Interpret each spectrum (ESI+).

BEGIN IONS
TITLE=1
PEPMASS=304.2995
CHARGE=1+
88.076 17
91.054 100 C7H7+
109.866 4
118.086 6
122.081 29
209.078 6
212.237 57 C14H30N+ (C7H8 lost)
213.241 12
256.263 84
257.268 11
END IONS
Tentative composition C21H38N+. Confidence 0.82. Eluted at 221 s.

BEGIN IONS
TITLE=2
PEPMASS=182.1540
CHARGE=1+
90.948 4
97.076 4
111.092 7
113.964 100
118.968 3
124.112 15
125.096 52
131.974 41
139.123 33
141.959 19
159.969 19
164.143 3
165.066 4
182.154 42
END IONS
Likely formula C11H19NO ([M+H]+, ion C11H20NO+). Much of the strong signal is not assigned to this ion. Eluted at 228 s.

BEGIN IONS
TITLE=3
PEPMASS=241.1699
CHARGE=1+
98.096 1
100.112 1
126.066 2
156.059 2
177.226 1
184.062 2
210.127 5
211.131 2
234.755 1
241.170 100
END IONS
Tentatively Festuclavine, CC1CC2c3cccc4[nH]cc(c34)CC2N(C)C1 (C16H20N2, [M+H]+). Eluted at 228 s.

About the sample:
Sample origin: Homo sapiens
Instrument: Q Exactive
Study design: Sputum methanol extracts from cystic fibrosis patients treated with tobramycin were analysed by HILIC LC-MS/MS to detect tobramycin and its metabolites. Some patients had Aspergillus reads in oxygen experiments and others did not. Each patient has five replicate injections.
Method: HILIC positive DDA Q Exactive
Extract: methanol, then water/methanol 4:1
Clinical group: cystic fibrosis
Aspergillus reads: present
Material: sputum
Treatment: tobramycin
Study: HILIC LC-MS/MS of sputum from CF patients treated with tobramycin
